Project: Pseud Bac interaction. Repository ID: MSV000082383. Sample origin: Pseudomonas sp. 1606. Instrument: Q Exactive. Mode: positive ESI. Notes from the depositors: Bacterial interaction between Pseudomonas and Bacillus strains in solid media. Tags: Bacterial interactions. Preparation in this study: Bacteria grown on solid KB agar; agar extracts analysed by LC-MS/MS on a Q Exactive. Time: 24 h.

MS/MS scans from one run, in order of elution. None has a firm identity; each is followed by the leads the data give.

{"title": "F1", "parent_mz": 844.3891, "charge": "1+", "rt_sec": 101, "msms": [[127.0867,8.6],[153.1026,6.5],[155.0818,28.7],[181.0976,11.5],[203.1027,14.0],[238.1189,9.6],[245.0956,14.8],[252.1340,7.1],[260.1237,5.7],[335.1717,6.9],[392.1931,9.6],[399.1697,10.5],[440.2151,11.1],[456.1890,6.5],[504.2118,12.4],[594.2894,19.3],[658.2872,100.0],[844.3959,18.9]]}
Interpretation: Small ions: 153.1026 C8H13N2O+, 127.0867 C6H11N2O+. No confident formula. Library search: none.

{"title": "F2", "parent_mz": 320.1608, "charge": "1+", "rt_sec": 102, "msms": [[120.0808,29.3,"C8H10N+"],[173.0922,100.0,"C7H13N2O3+"],[217.1337,12.1,"C13H17N2O+"],[245.1285,8.3,"C14H17N2O2+ loss of C2H5NO2"],[320.1605,10.7,"C16H22N3O4+ (precursor)"]]}
Interpretation: [M+H]+ of C16H21N3O4; probably Phe-Pro-Gly, NC(Cc1ccccc1)C(=O)N1CCCC1C(=O)NCC(=O)O or a near isomer. Likely class: Carboxylic acids and derivatives. Confidence 0.81.
Possible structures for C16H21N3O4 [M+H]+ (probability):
- Phe-Pro-Gly, NC(Cc1ccccc1)C(=O)N1CCCC1C(=O)NCC(=O)O 0.81
- none of these 0.19

{"title": "F3", "parent_mz": 584.3058, "charge": "1+", "rt_sec": 102, "msms": [[86.0602,19.7,"C4H8NO+"],[86.0966,8.1,"C5H12N+"],[127.0863,13.5,"C6H11N2O+"],[141.1021,15.3,"C7H13N2O+"],[143.0816,8.8,"C6H11N2O2+"],[155.0815,29.6],[169.0973,28.8,"C8H13N2O2+"],[171.0766,30.1,"C7H11N2O3+"],[187.0717,9.9,"C7H11N2O4+"],[187.1075,8.4,"C8H15N2O3+"],[189.0867,9.8,"C7H13N2O4+"],[226.1190,8.6,"C10H16N3O3+"],[244.1294,55.8,"C10H18N3O4+"],[268.1293,10.8,"C12H18N3O4+"],[301.1512,12.5,"C12H21N4O5+"],[311.1706,14.4],[339.1671,21.7,"C15H23N4O5+"],[414.1985,100.0,"C17H28N5O7+"]]}
Interpretation: Ion formula probably C25H42N7O9+. Confidence 0.64.

{"title": "F4", "parent_mz": 857.4011, "charge": "1+", "rt_sec": 103, "msms": [[86.0602,10.0,"C4H8NO+"],[127.0866,5.5,"C6H11N2O+"],[143.0817,7.1,"C6H11N2O2+"],[145.0611,6.4,"C5H9N2O3+"],[157.0974,14.4,"C7H13N2O2+"],[171.0765,23.9,"C7H11N2O3+"],[185.0923,17.8,"C8H13N2O3+"],[201.1233,15.9,"C9H17N2O3+"],[224.1035,5.8,"C10H14N3O3+"],[229.1185,12.9,"C10H17N2O4+"],[234.1084,7.8,"C8H16N3O5+"],[242.1134,7.4,"C10H16N3O4+"],[286.1396,11.9,"C12H20N3O5+"],[331.1614,31.5,"C13H23N4O6+"],[337.1508,10.8,"C15H21N4O5+"],[355.1617,7.1],[388.1838,7.9],[501.2306,100.0]]}
Interpretation: C35H57N10O15+; most likely C35H56N10O15 as [M+H]+. No structure assigned. Confidence 0.77.

{"title": "F5", "parent_mz": 722.3842, "charge": "1+", "rt_sec": 103, "msms": [[127.0866,44.2,"C6H11N2O+"],[141.1022,35.7,"C7H13N2O+"],[155.0815,93.4],[169.0972,26.6,"C8H13N2O2+"],[169.1336,50.3,"C9H17N2O+"],[208.1080,12.0,"C10H14N3O2+"],[226.1189,31.9,"C10H16N3O3+"],[244.1293,30.3,"C10H18N3O4+"],[252.1342,12.6,"C12H18N3O3+"],[254.1499,11.7,"C12H20N3O3+"],[301.1503,26.6],[323.2073,26.9],[351.2029,18.8,"C17H27N4O4+"],[394.2448,16.5],[422.2400,18.1],[479.2614,15.4],[554.2933,18.7,"C24H40N7O8+"],[722.3834,100.0,"C32H52N9O10+ (precursor)"]]}
Interpretation: C32H52N9O10+; most likely C32H51N9O10 as [M+H]+. No structure assigned. Confidence 0.78.

{"title": "F6", "parent_mz": 628.2693, "charge": "1+", "rt_sec": 104, "msms": [[86.0601,0.9],[127.0867,2.0,"C6H11N2O+"],[155.0819,2.1],[187.1075,2.6,"C8H15N2O3+"],[244.1285,1.0],[292.1265,2.2,"C12H19N3NaO4+"],[357.1535,1.2],[363.1645,0.6],[389.1798,4.4],[403.1578,0.6],[414.1742,5.4],[442.1691,1.2],[460.1732,11.3],[557.2336,26.4,"C24H34N6NaO8+ loss of C3H5NO"],[628.2701,100.0,"C27H39N7NaO9+ (precursor)"]]}
Interpretation: Ion formula probably C27H39N7NaO9+. Confidence 0.61.
Possible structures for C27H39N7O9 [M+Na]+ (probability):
- CC(NC(=O)C1CCCN1C(=O)CNC(=O)C1CCCN1C(=O)C1CCCN1C(=O)CNC(=O)C1CCC(=O)N1)C(=O)O (in silico) 0.16
- none of these 0.84

{"title": "F7", "parent_mz": 592.2746, "charge": "1+", "rt_sec": 104, "msms": [[86.0602,37.4,"C4H8NO+"],[115.0867,5.6,"C5H11N2O+"],[120.0808,11.8,"C8H10N+"],[143.0816,33.2,"C6H11N2O2+"],[147.0766,11.5,"C5H11N2O3+"],[171.0765,97.1,"C7H11N2O3+"],[177.1023,11.8,"C10H13N2O+"],[188.1031,12.0,"C7H14N3O3+"],[214.1184,13.8,"C9H16N3O3+"],[242.1137,100.0,"C10H16N3O4+"],[285.1552,15.8],[299.1352,5.6,"C12H19N4O5+"],[313.1504,35.6],[388.1830,93.0,"C15H26N5O7+"],[418.2087,10.0],[446.2051,9.8],[489.2454,6.4,"C23H33N6O6+"],[517.2418,8.8,"C24H33N6O7+ loss of C2H5NO2"]]}
Interpretation: C26H38N7O9+; most likely C26H37N7O9 as [M+H]+. No structure assigned. Confidence 0.82.
Possible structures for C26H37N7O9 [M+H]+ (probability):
- CC(NC(=O)CNC(=O)C1CC(O)CN1C(=O)C(Cc1ccccc1)NC(=O)CN)C(=O)NC(C)C(=O)NCC(=O)O (in silico) 0.15
- none of these 0.85

{"title": "F8", "parent_mz": 821.4160, "charge": "1+", "rt_sec": 104, "msms": [[98.0602,13.2,"C5H8NO+"],[127.0865,59.1,"C6H11N2O+"],[155.0816,78.2],[181.0967,14.8,"C9H13N2O2+"],[187.1077,46.3,"C8H15N2O3+"],[226.1191,18.6,"C10H16N3O3+"],[238.1186,19.8,"C11H16N3O3+"],[244.1292,33.2,"C10H18N3O4+"],[252.1341,27.1,"C12H18N3O3+"],[380.1941,10.9],[392.1933,11.8],[442.2292,25.4],[499.2519,11.3],[578.2930,15.7],[596.3050,25.9],[635.3162,13.5],[693.3569,100.0,"C31H49N8O10+"],[821.4151,80.6,"C36H57N10O12+ (precursor)"]]}
Interpretation: C36H57N10O12+; most likely C36H56N10O12 as [M+H]+. No structure assigned. Confidence 0.77.
Possible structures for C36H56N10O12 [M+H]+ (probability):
- CC(N)C(=O)NCC(=O)N1CCCC1C(=O)N1CCCC1C(=O)NCC(=O)N1CCCC1C(=O)NC(C(=O)NCC(=O)N1CCCC1C(=O)NC(C)C(=O)O)C(C)O (in silico) 0.11
- none of these 0.89

{"title": "F9", "parent_mz": 687.3441, "charge": "1+", "rt_sec": 105, "msms": [[86.0603,0.8],[127.0867,0.7],[155.0815,0.7],[171.0763,1.0,"C7H11N2O3+"],[363.1613,0.7],[391.1964,3.9],[416.2268,12.0],[448.2135,3.9],[462.2313,3.9],[473.2476,3.4],[501.2436,0.8],[519.2537,13.0],[545.2687,1.7],[572.3237,0.7],[598.2949,1.7,"C27H41N7NaO7+ loss of C3H7NO2"],[616.3068,21.4,"C27H43N7NaO8+ loss of C3H5NO"],[669.3329,3.7,"C30H46N8NaO8+ loss of H2O"],[687.3442,100.0,"C30H48N8NaO9+ (precursor)"]]}
Interpretation: C30H48N8NaO9+; most likely C30H48N8O9 as [M+Na]+. No structure assigned. Likely class: Polypeptides. Confidence 0.80.

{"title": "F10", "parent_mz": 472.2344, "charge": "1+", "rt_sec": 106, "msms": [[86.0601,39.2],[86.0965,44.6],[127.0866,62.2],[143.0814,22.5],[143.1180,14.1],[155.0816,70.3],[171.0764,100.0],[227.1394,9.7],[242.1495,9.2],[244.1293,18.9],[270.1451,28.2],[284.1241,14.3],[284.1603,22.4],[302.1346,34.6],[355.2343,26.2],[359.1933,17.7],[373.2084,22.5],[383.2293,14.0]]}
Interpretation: Small ions: 171.0764 C7H11N2O3+, 143.1180 C7H15N2O+, 143.0814 C6H11N2O2+, 127.0866 C6H11N2O+, 86.0965 C5H12N+, 86.0601 C4H8NO+. Commonly read as 86.0965 (leucine or isoleucine immonium), though other structures fit. No confident formula. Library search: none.

{"title": "F11", "parent_mz": 963.4895, "charge": "1+", "rt_sec": 107, "msms": [[86.0603,24.1,"C4H8NO+"],[127.0867,28.9,"C6H11N2O+"],[141.1025,22.7,"C7H13N2O+"],[143.0817,16.0,"C6H11N2O2+"],[155.0816,79.5],[169.0969,26.0,"C8H13N2O2+"],[169.1337,100.0,"C9H17N2O+"],[171.0766,88.3,"C7H11N2O3+"],[226.1189,76.7,"C10H16N3O3+"],[226.1528,12.7],[244.1295,25.0,"C10H18N3O4+"],[268.1293,25.7,"C12H18N3O4+"],[301.1506,26.2,"C12H21N4O5+"],[339.2028,55.5,"C16H27N4O4+"],[367.1976,20.2],[497.2711,13.4],[667.3415,40.1],[963.4901,40.8,"C42H67N12O14+ (precursor)"]]}
Interpretation: Ion formula probably C42H67N12O14+. Confidence 0.53.

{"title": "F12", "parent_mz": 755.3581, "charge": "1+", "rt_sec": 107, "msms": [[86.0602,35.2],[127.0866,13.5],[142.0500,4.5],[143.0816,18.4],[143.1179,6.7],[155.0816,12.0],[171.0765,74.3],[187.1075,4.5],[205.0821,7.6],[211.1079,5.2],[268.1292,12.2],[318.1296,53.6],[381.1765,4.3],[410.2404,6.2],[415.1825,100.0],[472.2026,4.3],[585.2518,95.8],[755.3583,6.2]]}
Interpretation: Small ions: 171.0765 C7H11N2O3+, 143.1179 C7H15N2O+, 143.0816 C6H11N2O2+, 127.0866 C6H11N2O+, 86.0602 C4H8NO+. No confident formula. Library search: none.

{"title": "F13", "parent_mz": 553.2987, "charge": "1+", "rt_sec": 108, "msms": [[86.0602,11.9,"C4H8NO+"],[127.0866,100.0,"C6H11N2O+"],[143.0815,3.0],[155.0816,45.4],[171.0766,8.7,"C7H11N2O3+"],[183.1491,2.9],[222.1236,2.7],[228.0983,3.5],[229.1548,42.9,"C11H21N2O3+"],[250.1188,8.3,"C12H16N3O3+"],[268.1294,10.0,"C12H18N3O4+"],[286.1764,3.8],[325.1505,11.1,"C14H21N4O5+"],[353.2198,2.6],[399.2240,17.9,"C18H31N4O6+"],[496.2764,6.4,"C23H38N5O7+ loss of C2H3NO"],[535.2857,5.0],[553.2983,37.5,"C25H41N6O8+ (precursor)"]]}
Interpretation: C25H41N6O8+; most likely C25H40N6O8 as [M+H]+. No structure assigned. Likely class: Polypeptides. A better scan would help confirm this. Confidence 0.93.
Possible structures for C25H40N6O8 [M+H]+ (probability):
- CCC(C)C(NC(=O)C1CCCN1C(=O)CNC(=O)C1CC(O)CN1C(=O)C1CCCN1C(=O)CN)C(=O)O (in silico) 0.08
- CC(C)CC(NC(=O)C1CCCN1C(=O)CNC(=O)C1CC(O)CN1C(=O)C1CCCN1C(=O)CN)C(=O)O (in silico) 0.03
- none of these 0.89

{"title": "F14", "parent_mz": 655.3419, "charge": "1+", "rt_sec": 108, "msms": [[86.0602,16.5,"C4H8NO+"],[127.0866,8.8,"C6H11N2O+"],[141.1022,21.4,"C7H13N2O+"],[143.0816,8.1,"C6H11N2O2+"],[143.1181,3.6],[155.0816,12.5],[169.0973,31.4,"C8H13N2O2+"],[171.0765,39.5,"C7H11N2O3+"],[218.1138,5.1,"C8H16N3O4+"],[226.1188,13.4,"C10H16N3O3+"],[268.1292,16.0,"C12H18N3O4+"],[311.1711,13.5],[315.1660,29.7],[339.1666,19.4,"C15H23N4O5+"],[372.1884,5.3,"C15H26N5O6+"],[396.1875,8.9],[485.2357,100.0,"C20H33N6O8+"],[655.3426,5.9,"C28H47N8O10+ (precursor)"]]}
Interpretation: C28H47N8O10+; most likely C28H46N8O10 as [M+H]+. No structure assigned. Confidence 0.81.

{"title": "F15", "parent_mz": 685.3500, "charge": "1+", "rt_sec": 109, "msms": [[90.0549,20.3,"C3H8NO2+"],[127.0866,90.7,"C6H11N2O+"],[129.1022,34.4,"C6H13N2O+"],[155.0815,100.0],[157.0973,26.5,"C7H13N2O2+"],[169.0971,21.3,"C8H13N2O2+"],[171.0764,29.6,"C7H11N2O3+"],[187.0716,16.3,"C7H11N2O4+"],[199.1077,51.7,"C9H15N2O3+"],[227.1028,77.3,"C10H15N2O4+"],[258.1081,20.7,"C10H16N3O5+"],[284.1237,67.6,"C12H18N3O5+"],[345.1767,17.5],[373.1720,94.2],[430.1931,99.3,"C17H28N5O8+"],[515.2458,69.2,"C21H35N6O9+"],[529.2618,54.9,"C22H37N6O9+"],[685.3528,30.5,"C29H49N8O11+ (precursor)"]]}
Interpretation: Ion formula probably C29H49N8O11+. Confidence 0.67.

{"title": "F16", "parent_mz": 658.3043, "charge": "1+", "rt_sec": 109, "msms": [[86.0601,65.6,"C4H8NO+"],[86.0965,32.2,"C5H12N+"],[106.0499,9.6,"C3H8NO3+"],[143.0815,29.5,"C6H11N2O2+"],[159.0765,15.7,"C6H11N2O3+"],[171.0764,68.3,"C7H11N2O3+"],[189.0869,48.5,"C7H13N2O4+"],[207.0976,14.7,"C7H15N2O5+"],[226.1187,14.6,"C10H16N3O3+"],[228.0981,10.6,"C9H14N3O4+"],[244.1292,17.4,"C10H18N3O4+"],[246.1084,24.9,"C9H16N3O5+"],[254.1137,19.8,"C11H16N3O4+"],[272.1239,62.6,"C11H18N3O5+"],[341.1457,12.0,"C14H21N4O6+"],[359.1562,75.3],[377.1669,100.0],[640.2935,15.6,"C27H42N7O11+ loss of H2O"]]}
Interpretation: Ion formula probably C27H44N7O12+. This spectrum alone may not be enough to confirm it. Confidence 0.73.

{"title": "F17", "parent_mz": 610.3216, "charge": "1+", "rt_sec": 110, "msms": [[86.0601,17.9,"C4H8NO+"],[86.0967,3.9],[127.0865,15.9,"C6H11N2O+"],[143.0816,7.6,"C6H11N2O2+"],[143.1177,7.1,"C7H15N2O+"],[155.0815,31.4],[171.0765,39.8,"C7H11N2O3+"],[173.0922,49.8,"C7H13N2O3+"],[183.0767,3.5],[189.0870,27.5,"C7H13N2O4+"],[252.1333,5.0],[268.1290,11.5,"C12H18N3O4+"],[270.1447,98.0,"C12H20N3O4+"],[286.1394,53.2,"C12H20N3O5+"],[327.1667,3.9],[343.1601,4.9],[365.1820,4.9],[440.2139,100.0,"C19H30N5O7+"]]}
Interpretation: Ion formula probably C27H44N7O9+. Confidence 0.65.

{"title": "F18", "parent_mz": 764.3578, "charge": "1+", "rt_sec": 110, "msms": [[86.0601,24.1,"C4H8NO+"],[120.0808,35.0,"C8H10N+"],[143.0816,28.7,"C6H11N2O2+"],[145.0972,11.0,"C6H13N2O2+"],[147.0763,10.4,"C5H11N2O3+"],[155.0816,21.1],[171.0765,80.6,"C7H11N2O3+"],[173.0920,13.2,"C7H13N2O3+"],[177.1023,12.8,"C10H13N2O+"],[188.1038,7.4,"C7H14N3O3+"],[212.1031,31.4,"C9H14N3O3+"],[214.1184,13.2,"C9H16N3O3+"],[242.1135,97.9,"C10H16N3O4+"],[285.1552,21.1],[313.1504,38.0],[349.1872,12.9],[388.1828,100.0],[764.3578,10.5,"C33H50N9O12+ (precursor)"]]}
Interpretation: Ion formula probably C33H50N9O12+. Confidence 0.59.

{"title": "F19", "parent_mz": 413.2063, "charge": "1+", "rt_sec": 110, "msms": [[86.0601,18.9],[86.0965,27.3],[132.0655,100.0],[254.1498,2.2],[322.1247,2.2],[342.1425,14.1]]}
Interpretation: Small ions: 132.0655 C5H10NO3+, 86.0965 C5H12N+, 86.0601 C4H8NO+. Commonly read as 86.0965 (leucine or isoleucine immonium), though other structures fit. Tentative formulas, best first: C23H29N2O5+ (score 0.09, explains 75%). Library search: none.

{"title": "F20", "parent_mz": 707.3356, "charge": "1+", "rt_sec": 111, "msms": [[86.0602,11.4,"C4H8NO+"],[109.8428,1.7],[120.0809,2.7,"C8H10N+"],[127.0865,1.9,"C6H11N2O+"],[143.0817,3.0,"C6H11N2O2+"],[155.0814,7.1],[171.0761,14.9,"C7H11N2O3+"],[212.1027,3.8,"C9H14N3O3+"],[242.1141,7.1],[260.1241,3.4],[331.1599,21.2],[377.1833,1.7],[456.8078,2.1],[533.2695,14.0],[579.2785,3.9],[636.2988,20.8],[687.1409,2.2],[707.3340,100.0,"C29H48N8NaO11+ (precursor)"]]}
Interpretation: Ion formula probably C29H48N8NaO11+. A better scan would help confirm this. Confidence 0.79.

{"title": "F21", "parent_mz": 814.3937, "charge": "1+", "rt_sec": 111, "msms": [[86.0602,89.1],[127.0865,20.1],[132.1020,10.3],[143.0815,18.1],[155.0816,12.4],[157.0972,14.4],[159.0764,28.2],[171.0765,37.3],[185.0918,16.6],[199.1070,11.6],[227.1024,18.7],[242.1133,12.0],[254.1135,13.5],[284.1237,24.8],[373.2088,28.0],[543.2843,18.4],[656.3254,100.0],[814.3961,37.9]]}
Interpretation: Small ions: 171.0765 C7H11N2O3+, 159.0764 C6H11N2O3+, 157.0972 C7H13N2O2+, 143.0815 C6H11N2O2+, 132.1020 C6H14NO2+, 127.0865 C6H11N2O+, 86.0602 C4H8NO+. No confident formula. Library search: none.

{"title": "F22", "parent_mz": 582.3252, "charge": "1+", "rt_sec": 112, "msms": [[127.0866,76.3,"C6H11N2O+"],[155.0815,100.0],[169.1336,46.2,"C9H17N2O+"],[175.1078,7.8,"C7H15N2O3+"],[181.1336,6.4,"C10H17N2O+"],[197.1284,23.3,"C10H17N2O2+"],[209.1283,6.5,"C11H17N2O2+"],[212.1029,6.0,"C9H14N3O3+"],[226.1552,17.4,"C11H20N3O2+"],[236.1394,16.0,"C12H18N3O2+"],[254.1499,33.3,"C12H20N3O3+"],[272.1603,42.2,"C12H22N3O4+"],[283.1762,4.9],[311.1710,9.8],[329.1818,31.8,"C14H25N4O5+"],[479.2979,6.0,"C23H39N6O5+"],[507.2927,15.8,"C24H39N6O6+ loss of C2H5NO2"],[582.3250,47.3,"C26H44N7O8+ (precursor)"]]}
Interpretation: C26H44N7O8+; most likely C26H43N7O8 as [M+H]+. No structure assigned. A better scan would help confirm this. Confidence 0.88.
Possible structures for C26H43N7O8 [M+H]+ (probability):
- CC(C)C(NC(=O)C1CCCN1C(=O)CN)C(=O)NCC(=O)N1CCCC1C(=O)NC(C(=O)NCC(=O)O)C(C)C (in silico) 0.15
- none of these 0.85

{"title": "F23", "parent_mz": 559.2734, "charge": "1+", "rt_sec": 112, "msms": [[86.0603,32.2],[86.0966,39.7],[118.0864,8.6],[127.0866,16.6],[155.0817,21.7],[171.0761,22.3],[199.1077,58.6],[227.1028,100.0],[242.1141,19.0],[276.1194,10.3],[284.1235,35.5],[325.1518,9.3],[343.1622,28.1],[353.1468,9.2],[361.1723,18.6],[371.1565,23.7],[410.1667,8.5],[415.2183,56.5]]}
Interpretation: Small ions: 171.0761 C7H11N2O3+, 127.0866 C6H11N2O+, 118.0864 C5H12NO2+, 86.0966 C5H12N+, 86.0603 C4H8NO+. Commonly read as 86.0966 (leucine or isoleucine immonium), though other structures fit. No confident formula. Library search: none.

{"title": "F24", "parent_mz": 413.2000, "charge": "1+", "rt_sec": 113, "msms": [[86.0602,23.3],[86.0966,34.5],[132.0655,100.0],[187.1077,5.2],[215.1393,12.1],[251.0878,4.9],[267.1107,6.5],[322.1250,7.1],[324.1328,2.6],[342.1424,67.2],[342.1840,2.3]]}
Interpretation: Small ions: 132.0655 C5H10NO3+, 86.0966 C5H12N+, 86.0602 C4H8NO+. Commonly read as 86.0966 (leucine or isoleucine immonium), though other structures fit. No confident formula. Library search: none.

{"title": "F25", "parent_mz": 300.1550, "charge": "1+", "rt_sec": 113, "msms": [[84.0445,17.2,"C4H6NO+"],[86.0965,100.0,"C5H12N+"],[96.0445,2.0],[113.0710,2.8],[132.1019,46.7,"C6H14NO2+"],[141.0658,9.6,"C6H9N2O2+"],[143.1179,11.7,"C7H15N2O+"],[169.0608,12.4,"C7H9N2O3+"],[189.1234,13.3,"C8H17N2O3+"],[254.1496,3.8]]}
Interpretation: C13H22N3O5+; most likely C13H21N3O5 as [M+H]+. No structure assigned. Likely class: Carboxylic acids and derivatives. Confidence 0.88.
Possible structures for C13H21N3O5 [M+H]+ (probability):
- CC(C)CC(NC(=O)CNC(=O)C1CCC(=O)N1)C(=O)O (in silico) 0.15
- none of these 0.85
